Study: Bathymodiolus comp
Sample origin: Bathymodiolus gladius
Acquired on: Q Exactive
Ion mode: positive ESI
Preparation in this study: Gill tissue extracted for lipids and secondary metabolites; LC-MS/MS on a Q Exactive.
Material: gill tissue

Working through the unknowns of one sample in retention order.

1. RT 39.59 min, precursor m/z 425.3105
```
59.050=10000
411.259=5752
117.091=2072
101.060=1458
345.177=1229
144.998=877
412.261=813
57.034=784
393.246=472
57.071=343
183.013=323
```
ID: [M+H]+ of C21H44O8; probably PPG (7), CC(O)COC(C)COC(C)COC(C)COC(C)COC(C)COC(C)CO or a near isomer.
Peaks: 144.998 CH5O8+; 117.091 C6H13O2+; 101.060 C5H9O2+; 59.050 C3H7O+; 57.034 C3H5O+
Candidates for C21H44O8 [M+H]+, with the chance of each: PPG (7), CC(O)COC(C)COC(C)COC(C)COC(C)COC(C)COC(C)CO, p=33%; CC(O)COCC(C)OCC(C)OCC(C)OCC(C)OCC(C)OCC(C)O, p=6%; none of these, p=61%

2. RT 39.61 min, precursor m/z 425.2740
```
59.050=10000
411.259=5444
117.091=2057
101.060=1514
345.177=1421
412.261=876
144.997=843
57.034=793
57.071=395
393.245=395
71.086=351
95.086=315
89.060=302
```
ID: Low-mass fragments fit 117.091 C6H13O2+, 101.060 C5H9O2+.

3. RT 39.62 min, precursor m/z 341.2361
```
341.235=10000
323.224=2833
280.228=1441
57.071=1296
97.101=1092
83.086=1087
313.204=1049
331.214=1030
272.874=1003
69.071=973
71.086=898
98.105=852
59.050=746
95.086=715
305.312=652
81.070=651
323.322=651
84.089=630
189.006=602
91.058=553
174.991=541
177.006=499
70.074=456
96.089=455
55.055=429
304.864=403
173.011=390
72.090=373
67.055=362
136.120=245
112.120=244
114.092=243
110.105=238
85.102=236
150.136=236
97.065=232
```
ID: Low-mass fragments fit 114.092 C6H12NO+, 97.101 C7H13+, 97.065 C6H9O+, 95.086 C7H11+, 85.102 C6H13+, 83.086 C6H11+, 81.070 C6H9+, 71.086 C5H11+, 69.071 C5H9+.

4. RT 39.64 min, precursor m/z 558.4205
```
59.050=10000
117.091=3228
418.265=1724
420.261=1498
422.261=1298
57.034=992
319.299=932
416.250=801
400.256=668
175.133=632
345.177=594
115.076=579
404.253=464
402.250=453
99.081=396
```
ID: [M+NH4]+ of C27H56O10; best candidate, uncertain: PPG (9), CC(O)COC(C)COC(C)COC(C)COC(C)COC(C)COC(C)COC(C)COC(C)CO.
Peaks: 416.250 C17H38NO10+; 400.256 C17H38NO9+; 345.177 C13H29O10+; 175.133 C9H19O3+; 117.091 C6H13O2+; 115.076 C6H11O2+; 59.050 C3H7O+; 57.034 C3H5O+
Candidates for C27H56O10 [M+NH4]+, with the chance of each: PPG (9), CC(O)COC(C)COC(C)COC(C)COC(C)COC(C)COC(C)COC(C)COC(C)CO, p=70%; none of these, p=30%

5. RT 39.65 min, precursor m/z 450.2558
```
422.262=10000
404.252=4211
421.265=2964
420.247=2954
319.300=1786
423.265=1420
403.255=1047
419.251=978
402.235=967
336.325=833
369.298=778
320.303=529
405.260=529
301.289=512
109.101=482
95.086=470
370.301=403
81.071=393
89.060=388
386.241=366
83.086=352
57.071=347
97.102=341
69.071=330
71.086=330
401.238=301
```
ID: Mass differences fit CO to 422.262, CH2O to 420.247, CH2O2 to 404.252.

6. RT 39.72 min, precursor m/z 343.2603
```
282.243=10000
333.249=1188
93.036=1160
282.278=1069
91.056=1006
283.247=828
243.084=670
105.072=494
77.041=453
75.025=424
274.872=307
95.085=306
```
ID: Ion formula probably C18H35N2O4+. A better scan would help confirm this.
Peaks: 282.243 C17H32NO2+ (loss of CH3NO2)

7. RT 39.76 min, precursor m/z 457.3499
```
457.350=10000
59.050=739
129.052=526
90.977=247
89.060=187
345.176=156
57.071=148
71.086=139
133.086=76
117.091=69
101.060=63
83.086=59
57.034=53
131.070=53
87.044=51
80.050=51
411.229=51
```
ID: Low-mass fragments fit 133.086 C6H13O3+, 117.091 C6H13O2+, 101.060 C5H9O2+, 89.060 C4H9O2+, 87.044 C4H7O2+, 83.086 C6H11+, 80.050 C5H6N+, 71.086 C5H11+. Commonly read as 89.060 (polyethylene glycol unit), though other structures fit.

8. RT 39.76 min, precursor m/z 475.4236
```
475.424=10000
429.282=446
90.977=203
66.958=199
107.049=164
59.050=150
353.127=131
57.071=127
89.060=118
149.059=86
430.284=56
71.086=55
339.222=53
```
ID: Ion formula C28H56N2NaO2+; adduct and structure open. Another ion of the same compound would help confirm this.

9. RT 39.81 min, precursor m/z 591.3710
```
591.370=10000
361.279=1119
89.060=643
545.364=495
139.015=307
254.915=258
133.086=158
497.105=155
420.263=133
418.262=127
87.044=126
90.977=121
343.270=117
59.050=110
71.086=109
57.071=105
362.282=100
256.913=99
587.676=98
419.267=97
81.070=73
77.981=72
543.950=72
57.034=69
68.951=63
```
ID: Low-mass fragments fit 89.060 C4H9O2+, 87.044 C4H7O2+, 81.070 C6H9+, 71.086 C5H11+, 59.050 C3H7O+, 57.034 C3H5O+. Commonly read as 89.060 (polyethylene glycol unit), though other structures fit.

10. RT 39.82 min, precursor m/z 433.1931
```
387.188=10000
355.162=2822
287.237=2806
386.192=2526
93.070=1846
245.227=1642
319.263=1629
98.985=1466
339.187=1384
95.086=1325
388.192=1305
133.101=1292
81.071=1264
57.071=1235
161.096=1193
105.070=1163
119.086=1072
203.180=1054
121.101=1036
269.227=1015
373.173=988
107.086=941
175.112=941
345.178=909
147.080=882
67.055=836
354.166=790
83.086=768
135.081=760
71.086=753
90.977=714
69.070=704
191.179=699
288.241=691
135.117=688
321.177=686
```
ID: Mass differences fit CH2O2 to 387.188. Low-mass fragments fit 161.096 C11H13O+, 147.080 C10H11O+, 135.117 C10H15+, 135.081 C9H11O+, 133.101 C10H13+, 121.101 C9H13+, 119.086 C9H11+, 107.086 C8H11+, 105.070 C8H9+, 95.086 C7H11+, 93.070 C7H9+, 83.086 C6H11+, 81.071 C6H9+, 71.086 C5H11+, 69.070 C5H9+, 67.055 C5H7+.

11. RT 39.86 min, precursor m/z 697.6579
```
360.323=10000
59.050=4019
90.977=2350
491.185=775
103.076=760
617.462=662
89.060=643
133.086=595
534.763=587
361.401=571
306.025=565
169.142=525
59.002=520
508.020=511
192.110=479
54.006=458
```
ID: Ion formula probably C44H86N2NaO2+. A better scan would help confirm this.

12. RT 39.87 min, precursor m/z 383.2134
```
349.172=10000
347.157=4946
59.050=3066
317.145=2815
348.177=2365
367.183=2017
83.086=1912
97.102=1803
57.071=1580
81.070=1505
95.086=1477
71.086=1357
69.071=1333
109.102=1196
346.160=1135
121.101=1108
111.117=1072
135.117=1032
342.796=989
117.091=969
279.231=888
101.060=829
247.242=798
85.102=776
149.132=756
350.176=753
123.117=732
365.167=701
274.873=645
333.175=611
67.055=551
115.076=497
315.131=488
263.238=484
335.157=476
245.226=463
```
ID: Mass differences fit H2O + NH3 to 348.177. Low-mass fragments fit 123.117 C9H15+, 121.101 C9H13+, 117.091 C6H13O2+, 111.117 C8H15+, 109.102 C8H13+, 101.060 C5H9O2+, 97.102 C7H13+, 95.086 C7H11+, 85.102 C6H13+, 83.086 C6H11+, 81.070 C6H9+, 71.086 C5H11+, 69.071 C5H9+, 67.055 C5H7+.

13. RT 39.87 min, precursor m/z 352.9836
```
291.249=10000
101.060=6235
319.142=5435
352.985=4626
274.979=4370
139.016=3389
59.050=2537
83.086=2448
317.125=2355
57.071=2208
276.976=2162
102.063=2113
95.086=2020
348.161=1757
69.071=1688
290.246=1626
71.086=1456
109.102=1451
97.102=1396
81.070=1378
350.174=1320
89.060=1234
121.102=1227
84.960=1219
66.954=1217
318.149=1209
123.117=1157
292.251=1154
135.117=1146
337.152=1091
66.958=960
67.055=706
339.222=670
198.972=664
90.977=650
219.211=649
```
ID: Low-mass fragments fit 135.117 C10H15+, 123.117 C9H15+, 121.102 C9H13+, 109.102 C8H13+, 101.060 C5H9O2+, 97.102 C7H13+, 95.086 C7H11+, 89.060 C4H9O2+, 83.086 C6H11+, 81.070 C6H9+, 71.086 C5H11+, 69.071 C5H9+, 67.055 C5H7+.

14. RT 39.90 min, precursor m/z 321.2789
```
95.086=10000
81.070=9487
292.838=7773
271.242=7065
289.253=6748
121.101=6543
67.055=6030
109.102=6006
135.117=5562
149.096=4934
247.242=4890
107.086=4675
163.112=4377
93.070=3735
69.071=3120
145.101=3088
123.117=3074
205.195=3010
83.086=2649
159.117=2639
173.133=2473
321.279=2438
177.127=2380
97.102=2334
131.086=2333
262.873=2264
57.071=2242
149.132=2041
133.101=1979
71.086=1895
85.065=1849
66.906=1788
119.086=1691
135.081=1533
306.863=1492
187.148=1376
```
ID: Likely formula C21H36O2 ([M+H]+, ion C21H37O2+).
Peaks: 321.279 C21H37O2+ precursor; 271.242 C20H31+ (loss of CH6O2); 247.242 C18H31+ (loss of C3H6O2); 205.195 C15H25+; 177.127 C12H17O+; 173.133 C13H17+; 163.112 C11H15O+; 159.117 C12H15+; 149.132 C11H17+; 149.096 C10H13O+; 145.101 C11H13+; 135.117 C10H15+; 135.081 C9H11O+; 133.101 C10H13+; 131.086 C10H11+; 123.117 C9H15+; 121.101 C9H13+; 119.086 C9H11+; 109.102 C8H13+; 107.086 C8H11+; 97.102 C7H13+; 95.086 C7H11+; 93.070 C7H9+; 85.065 C5H9O+; 83.086 C6H11+; 81.070 C6H9+; 71.086 C5H11+; 69.071 C5H9+; 67.055 C5H7+; 57.071 C4H9+

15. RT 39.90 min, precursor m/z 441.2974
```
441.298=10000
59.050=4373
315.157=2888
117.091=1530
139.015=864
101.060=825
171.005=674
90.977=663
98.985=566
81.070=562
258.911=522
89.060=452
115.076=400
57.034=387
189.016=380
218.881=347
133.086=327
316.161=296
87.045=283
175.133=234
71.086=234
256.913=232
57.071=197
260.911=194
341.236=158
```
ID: [M+Na]+ of C26H42O4; a weak lead is Diisononyl phthalate, CC(C)CCCCCCOC(=O)c1ccccc1C(=O)OCCCCCCC(C)C or something close to it.
Peaks: 441.298 C26H42NaO4+ precursor; 189.016 C8H6NaO4+; 175.133 C9H19O3+; 117.091 C6H13O2+; 115.076 C6H11O2+; 101.060 C5H9O2+; 87.045 C4H7O2+; 81.070 C6H9+; 71.086 C5H11+; 59.050 C3H7O+; 57.071 C4H9+; 57.034 C3H5O+
Candidates for C26H42O4 [M+Na]+, with the chance of each: Diisononyl phthalate, CC(C)CCCCCCOC(=O)c1ccccc1C(=O)OCCCCCCC(C)C, p=56%; Dinonyl phthalate, CCCCCCCCCOC(=O)c1ccccc1C(=O)OCCCCCCCCC, p=8%; Bis(3,5,5-trimethylhexyl) phthalate, CC(CCOC(=O)c1ccccc1C(=O)OCCC(C)CC(C)(C)C)CC(C)(C)C, p=7%; none of these, p=29%
